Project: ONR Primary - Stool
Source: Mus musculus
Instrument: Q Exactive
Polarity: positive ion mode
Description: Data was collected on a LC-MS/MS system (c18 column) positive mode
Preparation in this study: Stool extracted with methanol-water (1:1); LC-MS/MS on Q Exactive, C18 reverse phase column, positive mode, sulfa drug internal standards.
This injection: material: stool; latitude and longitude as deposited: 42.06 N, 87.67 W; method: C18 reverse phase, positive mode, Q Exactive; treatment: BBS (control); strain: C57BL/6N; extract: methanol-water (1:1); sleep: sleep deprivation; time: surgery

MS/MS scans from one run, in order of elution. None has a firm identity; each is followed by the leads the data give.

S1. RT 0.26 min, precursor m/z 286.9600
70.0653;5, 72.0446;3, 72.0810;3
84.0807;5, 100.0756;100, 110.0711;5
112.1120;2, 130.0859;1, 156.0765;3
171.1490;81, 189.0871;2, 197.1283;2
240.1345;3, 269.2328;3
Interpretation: Fragments with one fitting formula: 84.0807 C5H10N+.

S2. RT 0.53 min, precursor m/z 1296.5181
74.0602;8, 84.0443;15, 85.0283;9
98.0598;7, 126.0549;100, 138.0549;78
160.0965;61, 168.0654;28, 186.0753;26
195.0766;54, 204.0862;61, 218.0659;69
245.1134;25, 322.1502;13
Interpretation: Fragments with one fitting formula: 168.0654 C8H10NO3+, 160.0965 C7H14NO3+, 138.0549 C7H8NO2+, 126.0549 C6H8NO2+, 98.0598 C5H8NO+, 85.0283 C4H5O2+, 84.0443 C4H6NO+, 74.0602 C3H8NO+.

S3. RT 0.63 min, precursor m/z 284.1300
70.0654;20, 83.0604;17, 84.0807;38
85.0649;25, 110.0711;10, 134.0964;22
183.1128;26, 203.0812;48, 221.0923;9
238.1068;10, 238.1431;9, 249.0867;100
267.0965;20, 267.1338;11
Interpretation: Fragments with one fitting formula: 134.0964 C9H12N+, 85.0649 C5H9O+, 84.0807 C5H10N+, 83.0604 C4H7N2+, 70.0654 C4H8N+. Often a marker: 84.0807 (lysine or pipecolate immonium), 70.0654 (proline immonium); isomers are possible.

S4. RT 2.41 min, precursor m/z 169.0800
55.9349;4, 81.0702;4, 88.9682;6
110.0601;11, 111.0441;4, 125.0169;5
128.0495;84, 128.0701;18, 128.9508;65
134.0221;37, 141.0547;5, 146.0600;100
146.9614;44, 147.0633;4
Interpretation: No confident match or formula.

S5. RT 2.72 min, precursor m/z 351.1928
70.0656;8 (C4H8N+), 72.0810;5 (C4H10N+), 84.0812;31 (C5H10N+)
86.0968;7 (C5H12N+), 112.1123;5 (C7H14N+), 146.0962;58 (C10H12N+)
158.1187;6, 192.1019;100 (C11H14NO2+ loss of C7H13NO3), 192.1784;5
192.8601;5, 271.0588;6, 305.1841;9
306.1822;5, 325.9996;6
Interpretation: C18H27N2O5+; most likely C18H26N2O5 as [M+H]+. No structure assigned. Likely class: Carboxylic acids and derivatives. Estimated probability 0.84.
Possible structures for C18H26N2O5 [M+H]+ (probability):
  0.09 CC(C)CC(NC(=O)C(C)NC(Cc1ccccc1)C(=O)O)C(=O)O (in silico)
  0.03 CCC(C)C(NC(=O)C(C)NC(Cc1ccccc1)C(=O)O)C(=O)O (in silico)
  0.88 none of these

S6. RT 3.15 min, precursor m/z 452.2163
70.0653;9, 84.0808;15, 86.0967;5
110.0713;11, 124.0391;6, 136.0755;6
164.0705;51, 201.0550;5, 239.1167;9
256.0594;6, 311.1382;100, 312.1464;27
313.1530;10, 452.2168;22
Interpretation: Fragments with one fitting formula: 136.0755 C8H10NO+, 124.0391 C6H6NO2+, 110.0713 C5H8N3+, 86.0967 C5H12N+, 84.0808 C5H10N+, 70.0653 C4H8N+. Often a marker: 84.0808 (lysine or pipecolate immonium); isomers are possible. Ranked ion formulas (unconfirmed): C17H34N5O7S+, score 0.12.

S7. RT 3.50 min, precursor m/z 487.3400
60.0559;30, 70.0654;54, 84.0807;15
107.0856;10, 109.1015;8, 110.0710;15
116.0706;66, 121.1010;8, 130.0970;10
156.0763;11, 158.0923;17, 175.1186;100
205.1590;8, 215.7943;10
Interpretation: Fragments with one fitting formula: 158.0923 C6H12N3O2+, 156.0763 C6H10N3O2+, 130.0970 C5H12N3O+, 121.1010 C9H13+, 116.0706 C5H10NO2+, 110.0710 C5H8N3+, 109.1015 C8H13+, 107.0856 C8H11+, 84.0807 C5H10N+, 70.0654 C4H8N+. Often a marker: 84.0807 (lysine or pipecolate immonium), 70.0654 (proline immonium); isomers are possible.

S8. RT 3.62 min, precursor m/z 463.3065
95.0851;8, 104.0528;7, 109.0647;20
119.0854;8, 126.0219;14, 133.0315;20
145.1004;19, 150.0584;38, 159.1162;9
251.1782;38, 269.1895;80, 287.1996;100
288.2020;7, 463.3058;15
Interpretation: Fragments with one fitting formula: 159.1162 C12H15+, 119.0854 C9H11+, 109.0647 C7H9O+, 95.0851 C7H11+.

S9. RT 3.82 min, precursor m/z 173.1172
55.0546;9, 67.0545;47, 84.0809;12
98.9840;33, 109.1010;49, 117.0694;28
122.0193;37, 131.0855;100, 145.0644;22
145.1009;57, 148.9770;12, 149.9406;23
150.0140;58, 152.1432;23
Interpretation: Mass differences fit CH2O2 + H2O to 109.1010. Fragments with one fitting formula: 109.1010 C8H13+, 67.0545 C5H7+, 55.0546 C4H7+.

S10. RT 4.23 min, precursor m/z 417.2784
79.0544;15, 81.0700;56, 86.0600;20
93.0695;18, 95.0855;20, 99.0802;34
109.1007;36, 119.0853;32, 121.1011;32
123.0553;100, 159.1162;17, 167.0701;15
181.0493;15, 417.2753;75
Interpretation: Fragments with one fitting formula: 159.1162 C12H15+, 123.0553 C6H7N2O+, 121.1011 C9H13+, 119.0853 C9H11+, 109.1007 C8H13+, 99.0802 C6H11O+, 95.0855 C7H11+, 93.0695 C7H9+, 86.0600 C4H8NO+, 81.0700 C6H9+, 79.0544 C6H7+. Ranked ion formulas (unconfirmed): C21H41N2O4S+, score 0.21.

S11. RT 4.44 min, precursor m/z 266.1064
67.0544;9 (C5H7+ loss of C6H9N5OS), 69.0701;34 (C5H9+ loss of C6H7N5OS), 79.0543;7 (C6H7+ loss of C5H9N5OS)
81.0699;7 (C6H9+ loss of C5H7N5OS), 93.0700;8 (C7H9+ loss of C4H7N5OS), 107.0856;6 (C8H11+ loss of C3H5N5OS)
109.1011;9 (C8H13+ loss of C3H3N5OS), 121.1009;9, 123.0433;7
123.0802;6 (C8H11O+ loss of C3H5N5S), 198.0443;100 (C6H8N5OS+ loss of C5H8), 210.0442;71 (C7H8N5OS+ loss of C4H8)
249.1850;8, 266.1088;38 (C11H16N5OS+ precursor)
Interpretation: Tentative composition C11H16N5OS+. The call may need more than this one scan. Estimated probability 0.76.
Possible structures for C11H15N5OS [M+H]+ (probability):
  0.10 CSc1nc(NCC=C(C)C)c2[nH]c(=O)[nH]c2n1 (in silico)
  0.90 none of these

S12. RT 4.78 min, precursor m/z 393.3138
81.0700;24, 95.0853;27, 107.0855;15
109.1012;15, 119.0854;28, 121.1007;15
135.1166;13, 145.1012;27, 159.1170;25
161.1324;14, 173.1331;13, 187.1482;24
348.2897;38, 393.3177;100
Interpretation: Fragments with one fitting formula: 173.1331 C13H17+, 161.1324 C12H17+, 159.1170 C12H15+, 145.1012 C11H13+, 135.1166 C10H15+, 121.1007 C9H13+, 119.0854 C9H11+, 109.1012 C8H13+, 107.0855 C8H11+, 95.0853 C7H11+, 81.0700 C6H9+.

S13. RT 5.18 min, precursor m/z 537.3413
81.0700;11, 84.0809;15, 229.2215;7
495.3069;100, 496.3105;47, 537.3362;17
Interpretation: Fragments with one fitting formula: 84.0809 C5H10N+, 81.0700 C6H9+. Often a marker: 84.0809 (lysine or pipecolate immonium); isomers are possible.

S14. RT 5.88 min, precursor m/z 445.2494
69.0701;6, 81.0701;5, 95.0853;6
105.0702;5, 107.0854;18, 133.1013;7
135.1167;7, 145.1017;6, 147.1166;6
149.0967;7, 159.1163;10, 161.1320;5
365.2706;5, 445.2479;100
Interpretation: Fragments with one fitting formula: 161.1320 C12H17+, 159.1163 C12H15+, 149.0967 C10H13O+, 147.1166 C11H15+, 145.1017 C11H13+, 135.1167 C10H15+, 133.1013 C10H13+, 107.0854 C8H11+, 105.0702 C8H9+, 95.0853 C7H11+, 81.0701 C6H9+, 69.0701 C5H9+.

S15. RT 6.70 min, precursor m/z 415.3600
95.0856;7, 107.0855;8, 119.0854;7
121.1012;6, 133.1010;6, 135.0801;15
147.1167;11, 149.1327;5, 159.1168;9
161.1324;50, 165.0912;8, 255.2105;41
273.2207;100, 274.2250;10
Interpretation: Fragments with one fitting formula: 165.0912 C10H13O2+, 161.1324 C12H17+, 159.1168 C12H15+, 149.1327 C11H17+, 147.1167 C11H15+, 135.0801 C9H11O+, 133.1010 C10H13+, 121.1012 C9H13+, 119.0854 C9H11+, 107.0855 C8H11+, 95.0856 C7H11+.
